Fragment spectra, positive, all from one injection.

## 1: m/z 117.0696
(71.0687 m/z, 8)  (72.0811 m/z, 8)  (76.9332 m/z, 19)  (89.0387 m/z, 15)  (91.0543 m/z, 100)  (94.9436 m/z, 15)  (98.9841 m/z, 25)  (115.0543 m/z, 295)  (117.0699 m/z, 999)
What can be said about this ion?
Composition C9H9+; not identified further. Retention time: 541 s.

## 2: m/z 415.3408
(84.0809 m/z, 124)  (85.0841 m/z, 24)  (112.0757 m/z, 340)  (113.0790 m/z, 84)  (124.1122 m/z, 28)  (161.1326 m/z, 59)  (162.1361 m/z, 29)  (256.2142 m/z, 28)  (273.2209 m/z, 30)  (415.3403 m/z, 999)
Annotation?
Best ion formula, uncertain: C27H44NO2+. What was isolated is the M+1 isotope of that ion. Confidence 0.89. Retention time: 542 s.

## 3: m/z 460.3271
(86.0602 m/z, 456)[C4H8NO+]  (87.0442 m/z, 172)[C4H7O2+]  (95.0856 m/z, 117)[C7H11+]  (98.0601 m/z, 169)[C5H8NO+]  (130.1227 m/z, 116)[C7H16NO+]  (198.1489 m/z, 999)[C11H20NO2+]  (216.1598 m/z, 926)[C11H22NO3+]  (293.2108 m/z, 96)  (442.3160 m/z, 75)[C24H44NO6+ (loss of H2O)]  (460.3300 m/z, 254)[C24H46NO7+ (precursor)]
What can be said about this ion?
Best ion formula, uncertain: C24H46NO7+. Confidence 0.89. Retention time: 543 s.

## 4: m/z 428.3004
(87.0442 m/z, 96)[C4H7O2+]  (95.0856 m/z, 369)[C7H11+]  (98.0601 m/z, 485)[C5H8NO+]  (126.0551 m/z, 93)[C6H8NO2+]  (135.0680 m/z, 124)[C8H9NO+•]  (184.1697 m/z, 145)[C11H22NO+]  (232.1335 m/z, 110)[C14H18NO2+]  (286.1645 m/z, 140)[C14H24NO5+]  (396.2748 m/z, 165)[C22H38NO5+ (loss of CH4O)]  (428.3019 m/z, 999)[C23H42NO6+ (precursor)]
What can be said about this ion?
Best ion formula, uncertain: C23H42NO6+. This ion alone may not settle the call. Confidence 0.53. Retention time: 543 s.

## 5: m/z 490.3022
(109.1012 m/z, 185)[C8H13+]  (136.0618 m/z, 607)[C5H6N5+]  (161.1326 m/z, 136)[C12H17+]  (173.1176 m/z, 101)[C9H17O3+]  (273.2210 m/z, 101)[C19H29O+]  (408.2396 m/z, 175)[C23H30N5O2+ (loss of C2H10O3)]  (426.2502 m/z, 202)[C23H32N5O3+ (loss of C2H8O2)]  (430.3318 m/z, 213)  (472.2895 m/z, 105)[C25H38N5O4+ (loss of H2O)]  (490.3004 m/z, 999)[C25H40N5O5+ (precursor)]
Which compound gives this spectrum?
C25H40N5O5+; most likely C25H39N5O5 as [M+H]+. No structure assigned. This scan alone may not settle the call. Confidence 0.73. Retention time: 544 s.

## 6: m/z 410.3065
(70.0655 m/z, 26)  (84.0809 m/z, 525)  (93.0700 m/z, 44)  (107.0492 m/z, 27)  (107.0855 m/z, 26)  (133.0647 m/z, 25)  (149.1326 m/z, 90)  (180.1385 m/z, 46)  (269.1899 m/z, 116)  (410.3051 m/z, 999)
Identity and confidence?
Candidate ion formulas, none certain: C27H40NO2+ (100% of fragment height). Under C27H40NO2+: fragment formulas: 269.1899 C19H25O+, 180.1385 C11H18NO+, 149.1326 C11H17+, 133.0647 C9H9O+, 107.0855 C8H11+, 107.0492 C7H7O+, 93.0700 C7H9+, 84.0809 C5H10N+, 70.0655 C4H8N+. Retention time: 545 s.

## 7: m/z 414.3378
(84.0809 m/z, 32)[C5H10N+]  (107.0855 m/z, 26)[C8H11+]  (112.0757 m/z, 90)[C6H10NO+]  (145.1012 m/z, 27)[C11H13+]  (147.1168 m/z, 43)[C11H15+]  (159.1170 m/z, 36)[C12H15+]  (161.1325 m/z, 150)[C12H17+]  (255.2107 m/z, 119)[C19H27+]  (273.2210 m/z, 116)[C19H29O+]  (414.3368 m/z, 999)[C27H44NO2+ (precursor)]
Annotation?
C27H44NO2+; most likely C27H43NO2 as [M+H]+. No structure assigned. Confidence 0.78. Retention time: 545 s.
Candidates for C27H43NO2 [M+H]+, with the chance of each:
11% CC1C=CC2(NC1)OC1CC3C4CCC5CC(O)CCC5(C)C4CCC3(C)C1C2C (in silico)
6% CC1CNC2=C(C1)OC1CC3C4CCC5CC(O)CCC5(C)C4CCC3(C)C1C2C
5% CC1CN=C(C(C)C2CCC3C4CCC5CC(O)CCC5(C)C4CCC23C)C(=O)C1
78% none of these

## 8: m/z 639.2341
(145.0647 m/z, 335)[C10H9O+]  (162.0549 m/z, 428)[C9H8NO2+]  (265.0855 m/z, 338)[C17H13O3+]  (270.1121 m/z, 381)[C16H16NO3+]  (293.0800 m/z, 394)[C18H13O4+]  (307.0956 m/z, 625)[C19H15O4+]  (325.1067 m/z, 999)[C19H17O5+]  (351.0863 m/z, 846)[C20H15O6+]  (380.1129 m/z, 453)[C21H18NO6+]  (486.1544 m/z, 499)[C28H24NO7+]
Best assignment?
C36H35N2O9+; most likely C36H34N2O9 as [M+H]+. No structure assigned. Confidence 0.80. Retention time: 550 s.
Candidates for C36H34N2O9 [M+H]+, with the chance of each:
15% COc1cc(C2Oc3c(OC)cc(C=CC(=O)NC=Cc4ccc(O)cc4)cc3C2C(=O)NCC(O)c2ccc(O)cc2)ccc1O (in silico)
85% none of these

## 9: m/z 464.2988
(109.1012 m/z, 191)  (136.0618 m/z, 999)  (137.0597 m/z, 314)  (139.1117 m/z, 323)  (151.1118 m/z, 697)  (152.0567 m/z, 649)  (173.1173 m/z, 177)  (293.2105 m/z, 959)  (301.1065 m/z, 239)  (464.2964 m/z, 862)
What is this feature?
Low-mass fragments fit 173.1173 C9H17O3+, 151.1118 C10H15O+, 136.0618 C5H6N5+, 109.1012 C8H13+. Possible markers: 136.0618 (protonated adenine). Retention time: 552 s.

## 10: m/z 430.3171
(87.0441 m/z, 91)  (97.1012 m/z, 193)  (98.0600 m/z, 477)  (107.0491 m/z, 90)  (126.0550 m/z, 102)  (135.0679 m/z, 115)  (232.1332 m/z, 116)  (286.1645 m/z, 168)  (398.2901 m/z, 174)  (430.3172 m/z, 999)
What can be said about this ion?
Candidate ion formulas, none certain: C23H44NO6+ (92% of fragment height). Mass differences fit CH4O to 398.2901. Low-mass fragments fit 126.0550 C6H8NO2+, 98.0600 C5H8NO+, 97.1012 C7H13+, 87.0441 C4H7O2+. Retention time: 552 s.

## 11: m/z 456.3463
(70.0654 m/z, 904)[C4H8N+]  (72.0811 m/z, 224)[C4H10N+]  (114.0913 m/z, 750)[C6H12NO+]  (116.0706 m/z, 999)[C5H10NO2+]  (121.1011 m/z, 159)[C9H13+]  (157.1013 m/z, 297)[C12H13+]  (159.1170 m/z, 160)[C12H15+]  (253.1949 m/z, 617)[C19H25+]  (271.2054 m/z, 914)[C19H27O+]  (456.3484 m/z, 175)[C29H46NO3+ (precursor)]
Identity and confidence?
[M+H]+ of C29H45NO3; best candidate, uncertain: N-Acetylsolasodine, CC(=O)N1CC(C)CCC12OC1CC3C4CC=C5CC(O)CCC5(C)C4CCC3(C)C1C2C. Confidence 0.53. Retention time: 555 s.
Candidates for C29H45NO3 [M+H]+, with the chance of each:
53% N-Acetylsolasodine, CC(=O)N1CC(C)CCC12OC1CC3C4CC=C5CC(O)CCC5(C)C4CCC3(C)C1C2C
5% CC(=O)NCC(C)CCC1=C(C)C2C(CC3C4CC=C5CC(O)CCC5(C)C4CCC32C)O1
42% none of these

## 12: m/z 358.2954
(97.1012 m/z, 749)[C7H13+]  (114.1278 m/z, 999)[C7H16N+]  (119.0855 m/z, 272)[C9H11+]  (143.1431 m/z, 560)[C9H19O+]  (182.1176 m/z, 723)[C10H16NO2+]  (200.1281 m/z, 320)[C10H18NO3+]  (294.2423 m/z, 322)[C18H32NO2+ (loss of C2H8O2)]  (295.2260 m/z, 459)[C18H31O3+ (loss of C2H9NO)]  (312.2526 m/z, 994)[C18H34NO3+ (loss of C2H6O)]  (358.2955 m/z, 900)[C20H40NO4+ (precursor)]
Which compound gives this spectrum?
Composition C20H40NO4+; not identified further. This scan alone may not settle the call. Confidence 0.94. Retention time: 556 s.

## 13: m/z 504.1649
(107.0491 m/z, 999)[C7H7O+]  (137.0596 m/z, 322)[C8H9O2+]  (162.0550 m/z, 544)[C9H8NO2+]  (265.0856 m/z, 391)[C17H13O3+]  (270.1120 m/z, 439)[C16H16NO3+]  (293.0801 m/z, 358)[C18H13O4+]  (307.0956 m/z, 504)[C19H15O4+]  (325.1068 m/z, 803)[C19H17O5+]  (343.1174 m/z, 347)[C19H19O6+]  (398.1234 m/z, 589)[C21H20NO7+]
What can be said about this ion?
Best ion formula, uncertain: C28H26NO8+. Confidence 0.55. Retention time: 558 s.

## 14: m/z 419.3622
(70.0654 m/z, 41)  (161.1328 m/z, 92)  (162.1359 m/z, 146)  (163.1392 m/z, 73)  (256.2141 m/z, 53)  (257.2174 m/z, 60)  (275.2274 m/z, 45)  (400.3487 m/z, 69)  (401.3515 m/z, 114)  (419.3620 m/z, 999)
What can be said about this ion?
Candidate ion formulas, none certain: C26H47N2O2+ (61% of fragment height). Top candidate: [M+H]+ of C26H46N2O2. Under C26H47N2O2+: main product ions: 401.3515 C26H45N2O+, 161.1328 C12H17+, 70.0654 C4H8N+. Mass differences fit H2O to 401.3515. Retention time: 560 s.

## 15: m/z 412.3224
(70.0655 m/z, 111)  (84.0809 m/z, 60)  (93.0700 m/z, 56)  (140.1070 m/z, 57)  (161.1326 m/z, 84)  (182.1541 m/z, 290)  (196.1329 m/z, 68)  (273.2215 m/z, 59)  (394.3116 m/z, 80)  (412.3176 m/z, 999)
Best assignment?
Candidate ion formulas, none certain: C27H42NO2+ (92% of fragment height). Under C27H42NO2+: fragments: 394.3116 C27H40NO+, 273.2215 C19H29O+, 196.1329 C11H18NO2+, 182.1541 C11H20NO+, 161.1326 C12H17+, 140.1070 C8H14NO+, 93.0700 C7H9+, 84.0809 C5H10N+, 70.0655 C4H8N+. Mass differences fit H2O to 394.3116. Retention time: 561 s.

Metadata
Species: Solanum lycopersicum
Acquired on: Q Exactive
Material: Roots
Extract: methanol-water (1:1)
Method: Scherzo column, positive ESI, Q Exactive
Study: Tomato Endophyte Positive Mode
